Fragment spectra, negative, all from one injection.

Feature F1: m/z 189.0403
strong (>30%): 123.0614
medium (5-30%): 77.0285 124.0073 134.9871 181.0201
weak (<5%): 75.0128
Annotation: Best ion formula, uncertain: C7H9O6-. Much of the strong signal is not assigned to this ion.

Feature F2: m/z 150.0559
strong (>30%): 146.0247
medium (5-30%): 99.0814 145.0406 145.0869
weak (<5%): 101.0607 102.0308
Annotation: Best ion formula, uncertain: C8H8NO2-. Much of the strong signal is not assigned to this ion.

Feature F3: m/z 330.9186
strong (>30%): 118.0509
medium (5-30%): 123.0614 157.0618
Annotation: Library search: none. No confident formula. Low-mass fragments fit 118.0509 C4H8NO3-.

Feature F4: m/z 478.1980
strong (>30%): 145.0619 [C5H9N2O3-] 146.0649 228.0686
medium (5-30%): 141.0169 142.0202 146.0589 227.0648 249.0472 250.0503 [C15H8NO3-]
Annotation: Best ion formula, uncertain: C26H28N3O6-.
Structure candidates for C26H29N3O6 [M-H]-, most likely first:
- COc1ccc(-c2ccc(CCC(=O)NC(CCC(N)=O)C(=O)O)n2-c2ccccc2OC)cc1 (in silico): 13%
- none of these: 87%

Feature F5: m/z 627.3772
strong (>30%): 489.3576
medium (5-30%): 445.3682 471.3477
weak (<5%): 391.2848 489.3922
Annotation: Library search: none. Formula candidates: C32H56N2O8P-, score 0.10.

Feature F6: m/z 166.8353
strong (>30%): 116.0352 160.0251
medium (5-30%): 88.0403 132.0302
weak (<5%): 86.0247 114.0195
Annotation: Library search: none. No confident formula.

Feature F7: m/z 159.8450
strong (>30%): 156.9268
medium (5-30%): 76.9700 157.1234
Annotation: Reads as inorganic or metal-containing ion.

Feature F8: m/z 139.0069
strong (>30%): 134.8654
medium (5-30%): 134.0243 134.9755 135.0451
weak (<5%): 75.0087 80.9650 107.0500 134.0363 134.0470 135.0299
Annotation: Best ion formula, uncertain: C3H7O4S-. Much of the strong signal is not assigned to this ion.

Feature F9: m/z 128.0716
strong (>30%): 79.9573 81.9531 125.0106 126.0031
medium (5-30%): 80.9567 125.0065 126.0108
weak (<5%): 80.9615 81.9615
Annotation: Composition C6H10NO2-; not identified further. Much of the strong signal is not assigned to this ion.

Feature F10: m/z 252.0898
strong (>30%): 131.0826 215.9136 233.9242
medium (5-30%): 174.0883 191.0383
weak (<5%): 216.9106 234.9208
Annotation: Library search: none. No confident formula. Low-mass fragments fit 174.0883 C6H12N3O3-.

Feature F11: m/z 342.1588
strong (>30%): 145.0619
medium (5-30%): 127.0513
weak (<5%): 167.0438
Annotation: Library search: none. No confident formula. Low-mass fragments fit 145.0619 C5H9N2O3-, 127.0513 C5H7N2O2-.

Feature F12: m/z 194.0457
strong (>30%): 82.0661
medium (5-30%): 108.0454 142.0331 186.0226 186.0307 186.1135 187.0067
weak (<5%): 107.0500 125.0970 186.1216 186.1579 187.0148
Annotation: Ion C9H8NO4-, likely [M-H]- of C9H9NO4; structure open.

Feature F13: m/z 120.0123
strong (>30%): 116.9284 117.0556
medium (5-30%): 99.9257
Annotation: Best ion formula, uncertain: C3H6NO2S-. Much of the strong signal is not assigned to this ion.

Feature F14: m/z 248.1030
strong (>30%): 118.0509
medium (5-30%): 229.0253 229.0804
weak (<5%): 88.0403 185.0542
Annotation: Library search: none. Formula candidates: C12H14N3O3-, score 0.12. Low-mass fragments fit 118.0509 C4H8NO3-.

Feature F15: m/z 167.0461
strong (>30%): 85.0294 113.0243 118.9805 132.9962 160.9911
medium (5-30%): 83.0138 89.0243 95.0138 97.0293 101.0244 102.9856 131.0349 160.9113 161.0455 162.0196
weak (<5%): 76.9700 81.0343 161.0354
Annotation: Best ion formula, uncertain: C7H7N2O3-. Much of the strong signal is not assigned to this ion.

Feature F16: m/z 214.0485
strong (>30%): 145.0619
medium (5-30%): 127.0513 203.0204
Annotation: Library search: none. No confident formula. Low-mass fragments fit 127.0513 C5H7N2O2-.

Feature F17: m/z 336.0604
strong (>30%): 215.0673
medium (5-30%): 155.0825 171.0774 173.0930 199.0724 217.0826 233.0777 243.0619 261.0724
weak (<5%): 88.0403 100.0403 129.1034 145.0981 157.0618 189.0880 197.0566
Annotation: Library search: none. Formula candidates: C10H15N3O8P-, score 0.29. Low-mass fragments fit 173.0930 C7H13N2O3-, 171.0774 C7H11N2O3-.

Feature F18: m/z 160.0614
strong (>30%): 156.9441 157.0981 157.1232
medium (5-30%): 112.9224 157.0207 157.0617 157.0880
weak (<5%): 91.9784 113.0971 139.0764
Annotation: Composition C6H10NO4-; not identified further. Much of the strong signal is not assigned to this ion.

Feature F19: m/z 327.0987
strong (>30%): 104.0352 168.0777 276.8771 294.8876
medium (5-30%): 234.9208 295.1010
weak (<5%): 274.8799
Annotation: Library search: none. No confident formula. Low-mass fragments fit 168.0777 C7H10N3O2-, 104.0352 C3H6NO3-.

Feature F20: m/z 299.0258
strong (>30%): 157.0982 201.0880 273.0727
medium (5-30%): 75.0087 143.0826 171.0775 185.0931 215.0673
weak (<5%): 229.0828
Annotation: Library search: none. No confident formula. Low-mass fragments fit 75.0087 C2H3O3-.

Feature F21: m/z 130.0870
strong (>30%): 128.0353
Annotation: Best ion formula, uncertain: C6H12NO2-. Much of the strong signal is not assigned to this ion.

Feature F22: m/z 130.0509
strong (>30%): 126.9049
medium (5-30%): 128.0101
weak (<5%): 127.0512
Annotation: Composition C5H8NO3-; not identified further. Much of the strong signal is not assigned to this ion.

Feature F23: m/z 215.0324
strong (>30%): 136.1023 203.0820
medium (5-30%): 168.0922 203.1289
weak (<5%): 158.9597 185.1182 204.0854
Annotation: Best ion formula, uncertain: C5H12O7P-. Much of the strong signal is not assigned to this ion.

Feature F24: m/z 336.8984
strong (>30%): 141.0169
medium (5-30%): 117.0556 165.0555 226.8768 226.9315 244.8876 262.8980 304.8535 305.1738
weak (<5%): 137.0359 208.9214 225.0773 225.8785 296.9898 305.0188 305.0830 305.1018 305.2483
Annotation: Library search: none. No confident formula. Mass differences fit C2H2O3 to 262.8980. Low-mass fragments fit 117.0556 C5H9O3-.

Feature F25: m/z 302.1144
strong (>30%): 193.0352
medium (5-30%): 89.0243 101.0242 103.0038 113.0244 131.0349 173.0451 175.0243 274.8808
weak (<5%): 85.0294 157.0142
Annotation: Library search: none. No confident formula. Low-mass fragments fit 113.0244 C5H5O3-, 103.0038 C3H3O4-, 101.0242 C4H5O3-, 89.0243 C3H5O3-. Possible markers: 113.0244 (hexuronic acid or hexose fragment).
